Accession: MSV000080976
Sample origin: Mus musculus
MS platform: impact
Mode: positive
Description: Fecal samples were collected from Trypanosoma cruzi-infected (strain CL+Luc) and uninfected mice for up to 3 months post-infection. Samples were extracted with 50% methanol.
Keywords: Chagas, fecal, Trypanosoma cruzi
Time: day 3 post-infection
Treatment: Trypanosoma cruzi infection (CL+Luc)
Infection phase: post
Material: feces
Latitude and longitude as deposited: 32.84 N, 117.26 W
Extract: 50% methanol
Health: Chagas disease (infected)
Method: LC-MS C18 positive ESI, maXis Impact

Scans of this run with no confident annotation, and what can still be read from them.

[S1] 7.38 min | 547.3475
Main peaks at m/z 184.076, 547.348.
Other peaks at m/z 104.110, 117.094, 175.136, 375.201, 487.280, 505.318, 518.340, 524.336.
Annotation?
Not annotated.

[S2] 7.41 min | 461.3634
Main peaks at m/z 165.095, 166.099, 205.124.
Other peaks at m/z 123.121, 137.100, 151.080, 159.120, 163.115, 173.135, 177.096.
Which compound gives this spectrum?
The ion is C29H49O4+. A better scan would help confirm this. Some main peaks are unassigned, so the spectrum may be mixed.

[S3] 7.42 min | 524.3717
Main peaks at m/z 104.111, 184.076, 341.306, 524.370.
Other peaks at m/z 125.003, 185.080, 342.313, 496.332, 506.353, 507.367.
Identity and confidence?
The ion is C26H55NO7P+. Likely class: Glycerophospholipids. A better scan would help confirm this.
Fragment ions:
184.076 = C12H10NO+
341.306 = C21H41O3+ loss of C5H14NO4P
524.370 = precursor

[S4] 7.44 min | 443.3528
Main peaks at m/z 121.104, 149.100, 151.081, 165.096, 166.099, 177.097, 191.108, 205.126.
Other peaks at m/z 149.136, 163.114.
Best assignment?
The ion is C29H47O3+. A better scan would help confirm this. Some main peaks are unassigned, so the spectrum may be mixed.

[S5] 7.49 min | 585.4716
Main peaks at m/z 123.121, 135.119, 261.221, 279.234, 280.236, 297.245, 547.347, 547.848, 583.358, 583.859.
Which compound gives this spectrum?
Ion formula probably C34H65O7+. A better scan would help confirm this.

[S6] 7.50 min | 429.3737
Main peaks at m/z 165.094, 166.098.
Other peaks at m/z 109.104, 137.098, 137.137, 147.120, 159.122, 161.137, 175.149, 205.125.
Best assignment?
Ion formula probably C29H49O2+. A better scan would help confirm this.
Fragment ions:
137.098 = C9H13O+
165.094 = C10H13O2+
205.125 = C13H17O2+

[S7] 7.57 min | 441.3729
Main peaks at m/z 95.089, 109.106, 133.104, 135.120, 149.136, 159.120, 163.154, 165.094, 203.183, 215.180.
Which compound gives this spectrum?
The ion is C30H49O2+. A better scan would help confirm this. Some main peaks are unassigned, so the spectrum may be mixed.

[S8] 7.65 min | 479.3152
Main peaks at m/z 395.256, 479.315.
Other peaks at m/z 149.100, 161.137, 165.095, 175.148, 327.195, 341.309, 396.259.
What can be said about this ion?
Ion C29H44NaO4+, likely [M+Na]+ of C29H44O4; structure open.

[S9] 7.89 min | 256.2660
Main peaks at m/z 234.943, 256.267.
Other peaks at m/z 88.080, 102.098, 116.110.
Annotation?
Ion formula probably C16H34NO+. A better scan would help confirm this.

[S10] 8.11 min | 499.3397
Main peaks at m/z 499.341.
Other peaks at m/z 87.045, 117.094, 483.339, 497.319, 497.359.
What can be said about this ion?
Ion formula probably C29H48NaO5+. A better scan would help confirm this.

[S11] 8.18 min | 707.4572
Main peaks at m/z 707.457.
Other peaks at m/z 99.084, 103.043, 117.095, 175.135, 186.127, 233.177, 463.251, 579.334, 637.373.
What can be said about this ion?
Ion formula probably C34H68NaO13+. A better scan would help confirm this.

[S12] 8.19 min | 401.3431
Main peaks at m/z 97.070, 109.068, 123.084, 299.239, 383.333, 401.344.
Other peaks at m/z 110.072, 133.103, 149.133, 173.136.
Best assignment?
Ion C27H45O2+, likely [M+H]+ of C27H44O2; structure open. Some main peaks are unassigned, so the spectrum may be mixed.

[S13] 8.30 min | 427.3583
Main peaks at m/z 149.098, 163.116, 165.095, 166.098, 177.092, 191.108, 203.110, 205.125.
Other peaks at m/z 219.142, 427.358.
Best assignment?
The ion is C29H47O2+. A better scan would help confirm this. Some main peaks are unassigned, so the spectrum may be mixed.

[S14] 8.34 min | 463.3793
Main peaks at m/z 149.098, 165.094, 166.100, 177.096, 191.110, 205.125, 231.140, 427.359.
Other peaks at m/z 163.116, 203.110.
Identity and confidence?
Ion C29H51O4+, likely [M+H]+ of C29H50O4; structure open. Some main peaks are unassigned, so the spectrum may be mixed.

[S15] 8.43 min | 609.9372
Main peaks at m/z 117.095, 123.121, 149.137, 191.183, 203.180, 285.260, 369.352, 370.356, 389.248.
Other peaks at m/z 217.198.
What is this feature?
No annotation.

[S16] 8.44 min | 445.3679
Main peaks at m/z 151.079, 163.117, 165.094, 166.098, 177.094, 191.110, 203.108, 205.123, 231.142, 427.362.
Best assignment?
The ion is C29H49O3+. Likely class: Prenol lipids. A better scan would help confirm this.
Fragment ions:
165.094 = C10H13O2+
203.108 = C13H15O2+
205.123 = C13H17O2+
231.142 = C15H19O2+
427.362 = C29H47O2+ loss of H2O
Ranked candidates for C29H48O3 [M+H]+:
Cc1c(C)c2c(c(C)c1O)CC(=O)C(C)(CCCC(C)CCCC(C)CCCC(C)C)O2 8%
Cc1c(C)c2c(c(C)c1O)CCC(C)(CCCC(C)CCCC(C)CCCC1(C)CO1)O2 (in silico) 6%
Cc1c(C)c2c(c(C)c1O)CCC(C)(CCCC(C)CCCC(C)CCC1OC1(C)C)O2 (in silico) 3%
not listed 83%

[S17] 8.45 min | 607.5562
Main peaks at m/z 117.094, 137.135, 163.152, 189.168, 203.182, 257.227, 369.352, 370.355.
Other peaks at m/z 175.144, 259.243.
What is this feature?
Unknown.

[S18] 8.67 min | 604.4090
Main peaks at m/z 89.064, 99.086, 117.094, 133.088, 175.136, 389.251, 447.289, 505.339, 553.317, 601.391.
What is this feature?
Ion formula probably C28H62NO10S+. The call may need more than this one scan.

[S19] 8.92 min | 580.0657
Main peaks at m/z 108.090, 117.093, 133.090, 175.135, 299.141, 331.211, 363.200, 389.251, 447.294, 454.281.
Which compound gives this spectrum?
Not annotated.

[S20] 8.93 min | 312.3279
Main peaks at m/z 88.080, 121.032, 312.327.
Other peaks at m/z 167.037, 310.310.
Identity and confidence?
The ion is C20H42NO+. A better scan would help confirm this.

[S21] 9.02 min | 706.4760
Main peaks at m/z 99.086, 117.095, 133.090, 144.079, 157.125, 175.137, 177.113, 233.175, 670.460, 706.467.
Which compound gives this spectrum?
Losses from the precursor: 2 H2O to 670.460.

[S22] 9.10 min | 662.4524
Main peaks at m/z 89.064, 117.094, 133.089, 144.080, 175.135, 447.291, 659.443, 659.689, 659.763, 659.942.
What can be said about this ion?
Ion formula probably C34H64NO11+. The call may need more than this one scan.

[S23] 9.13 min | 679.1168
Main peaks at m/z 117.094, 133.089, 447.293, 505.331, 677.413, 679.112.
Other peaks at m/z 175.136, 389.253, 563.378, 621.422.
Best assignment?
No annotation.

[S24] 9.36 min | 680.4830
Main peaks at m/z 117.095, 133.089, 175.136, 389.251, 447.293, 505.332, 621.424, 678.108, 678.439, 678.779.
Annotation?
No annotation.

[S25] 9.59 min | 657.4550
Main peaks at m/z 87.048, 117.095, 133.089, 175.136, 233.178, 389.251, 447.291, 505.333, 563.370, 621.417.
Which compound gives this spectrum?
Ion formula probably C34H66NaO10+. The call may need more than this one scan. Some main peaks are unassigned, so the spectrum may be mixed.

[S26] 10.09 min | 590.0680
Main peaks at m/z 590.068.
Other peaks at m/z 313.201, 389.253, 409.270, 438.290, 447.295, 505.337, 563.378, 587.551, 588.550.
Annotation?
Reads as inorganic or metal-containing ion. A better scan would help confirm this.

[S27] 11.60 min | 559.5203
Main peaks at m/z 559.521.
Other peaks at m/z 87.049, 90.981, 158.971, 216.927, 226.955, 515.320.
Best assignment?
Reads as inorganic or metal-containing ion.

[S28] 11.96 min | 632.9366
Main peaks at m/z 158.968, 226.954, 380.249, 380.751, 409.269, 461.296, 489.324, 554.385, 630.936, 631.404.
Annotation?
Reads as inorganic or metal-containing ion. A better scan would help confirm this.

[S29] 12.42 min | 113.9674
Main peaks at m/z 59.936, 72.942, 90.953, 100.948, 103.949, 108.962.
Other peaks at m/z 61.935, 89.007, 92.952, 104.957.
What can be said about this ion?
Reads as inorganic or metal-containing ion.

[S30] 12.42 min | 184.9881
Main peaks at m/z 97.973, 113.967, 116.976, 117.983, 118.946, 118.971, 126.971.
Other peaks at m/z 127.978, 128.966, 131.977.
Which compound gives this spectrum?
Reads as inorganic or metal-containing ion.

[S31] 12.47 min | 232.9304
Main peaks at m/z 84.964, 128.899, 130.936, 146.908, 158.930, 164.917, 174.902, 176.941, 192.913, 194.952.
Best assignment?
Reads as inorganic or metal-containing ion.

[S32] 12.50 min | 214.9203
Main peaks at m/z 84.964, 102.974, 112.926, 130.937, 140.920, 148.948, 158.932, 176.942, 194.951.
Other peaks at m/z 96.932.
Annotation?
Reads as inorganic or metal-containing ion.

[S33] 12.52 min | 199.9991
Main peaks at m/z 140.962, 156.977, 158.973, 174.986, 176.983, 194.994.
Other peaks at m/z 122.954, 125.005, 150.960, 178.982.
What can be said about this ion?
Reads as inorganic or metal-containing ion.

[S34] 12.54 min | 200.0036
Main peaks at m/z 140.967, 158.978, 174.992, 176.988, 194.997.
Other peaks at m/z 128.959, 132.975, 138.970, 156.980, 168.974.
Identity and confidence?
Reads as inorganic or metal-containing ion.
